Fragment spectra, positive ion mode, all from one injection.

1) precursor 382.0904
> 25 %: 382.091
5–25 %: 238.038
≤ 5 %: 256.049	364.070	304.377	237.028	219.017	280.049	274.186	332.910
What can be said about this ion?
Composition C15H21KNO8+; not identified further. Another ion of the same compound would help confirm this. Retention time: 43 s.

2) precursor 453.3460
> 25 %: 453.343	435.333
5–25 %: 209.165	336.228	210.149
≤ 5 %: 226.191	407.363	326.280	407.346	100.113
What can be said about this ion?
Tentatively O=C1CCCCC(=O)NCCCCCCNC(=O)CCCCC(=O)NCCCCCCN1 or a related isomer (C24H44N4O4, [M+H]+). Confidence 0.52. Retention time: 8 s.
Peak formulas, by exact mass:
100.113 = C6H14N+
209.165 = C12H21N2O+
210.149 = C12H20NO2+
226.191 = C12H24N3O+
326.280 = C18H36N3O2+ loss of C6H9NO2
336.228 = C18H30N3O3+ loss of C6H15NO
435.333 = C24H43N4O3+ loss of H2O
453.343 = C24H45N4O4+ (precursor)
Possible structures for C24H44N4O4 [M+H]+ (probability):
O=C1CCCCC(=O)NCCCCCCNC(=O)CCCCC(=O)NCCCCCCN1: 0.36
O=C1CCCCCNC(=O)CCCCCNC(=O)CCCCCNC(=O)CCCCCN1: 0.08
other: 0.56

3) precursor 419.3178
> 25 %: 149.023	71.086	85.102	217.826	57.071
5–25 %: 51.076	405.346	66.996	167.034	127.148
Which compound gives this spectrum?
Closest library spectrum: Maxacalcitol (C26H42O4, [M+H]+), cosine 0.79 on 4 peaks; too weak to name it. Ranked ion formulas (unconfirmed): C26H43O4+, score 0.34. Low-mass fragments fit 127.148 C9H19+, 85.102 C6H13+, 71.086 C5H11+, 57.071 C4H9+. Retention time: 2 s.

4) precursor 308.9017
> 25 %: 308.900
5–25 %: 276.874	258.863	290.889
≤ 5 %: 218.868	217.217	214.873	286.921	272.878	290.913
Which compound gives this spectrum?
Likely inorganic or metal-containing ion. Confidence 0.80. Retention time: 24 s.

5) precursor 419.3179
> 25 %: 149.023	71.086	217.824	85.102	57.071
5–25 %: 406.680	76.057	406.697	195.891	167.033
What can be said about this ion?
Ion formula probably C26H43O4+. This scan alone may not settle the call. Confidence 0.76. Retention time: 9 s.
Peak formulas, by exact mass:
57.071 = C4H9+
71.086 = C5H11+
85.102 = C6H13+
149.023 = C8H5O3+
167.033 = C8H7O4+
Possible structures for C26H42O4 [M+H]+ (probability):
Maxacalcitol, C=C1C(=CC=C2CCCC3(C)C2CCC3C(C)OCCC(C)(C)O)CC(O)CC1O: 0.19
Diisononyl phthalate, CC(C)CCCCCCOC(=O)c1ccccc1C(=O)OCCCCCCC(C)C: 0.05
Octyl decyl phthalate, CCCCCCCCCCOC(=O)c1ccccc1C(=O)OCCCCCCCC: 0.03
other: 0.73

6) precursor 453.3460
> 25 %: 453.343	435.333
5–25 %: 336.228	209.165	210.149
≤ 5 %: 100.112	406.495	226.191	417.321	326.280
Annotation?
Tentatively O=C1CCCCC(=O)NCCCCCCNC(=O)CCCCC(=O)NCCCCCCN1 or a related isomer (C24H44N4O4, [M+H]+). Confidence 0.52. Retention time: 15 s.
Peak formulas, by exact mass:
100.112 = C6H14N+
209.165 = C12H21N2O+
210.149 = C12H20NO2+
226.191 = C12H24N3O+
326.280 = C18H36N3O2+ loss of C6H9NO2
336.228 = C18H30N3O3+ loss of C6H15NO
417.321 = C24H41N4O2+ loss of 2 H2O
435.333 = C24H43N4O3+ loss of H2O
453.343 = C24H45N4O4+ (precursor)
Possible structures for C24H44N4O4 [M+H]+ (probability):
O=C1CCCCC(=O)NCCCCCCNC(=O)CCCCC(=O)NCCCCCCN1: 0.36
O=C1CCCCCNC(=O)CCCCCNC(=O)CCCCCNC(=O)CCCCCN1: 0.08
other: 0.56

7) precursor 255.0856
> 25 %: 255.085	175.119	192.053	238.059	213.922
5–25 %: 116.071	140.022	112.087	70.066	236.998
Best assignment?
Tentatively Phospho-arginine, N=C(NCCCC(N)C(=O)O)NP(=O)(O)O (C6H15N4O5P, [M+H]+). Confidence 0.66. Retention time: 44 s.
Peak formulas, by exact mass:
70.066 = C4H8N+ loss of C2H8N3O5P
112.087 = C5H10N3+ loss of CH6NO5P
116.071 = C5H10NO2+ loss of CH6N3O3P
175.119 = C6H15N4O2+ loss of HPO3
192.053 = C5H11N3O3P+ loss of CH5NO2
238.059 = C6H13N3O5P+ loss of NH3
255.085 = C6H16N4O5P+ (precursor)
Possible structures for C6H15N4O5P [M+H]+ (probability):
Phospho-arginine, N=C(NCCCC(N)C(=O)O)NP(=O)(O)O: 0.66
other: 0.34

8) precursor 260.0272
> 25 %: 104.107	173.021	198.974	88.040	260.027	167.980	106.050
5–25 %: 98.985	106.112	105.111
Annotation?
Low-mass fragments fit 106.050 C3H8NO3+. Retention time: 45 s.

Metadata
Sample origin: Euploea core
Instrument: Q Exactive
Study design: Untargeted metabolomics of a gut segment (midgut, MG1) from the butterfly Euploea core.
Title: Euploeacore ECMG1gutsegment untargeted mzxml
Accession: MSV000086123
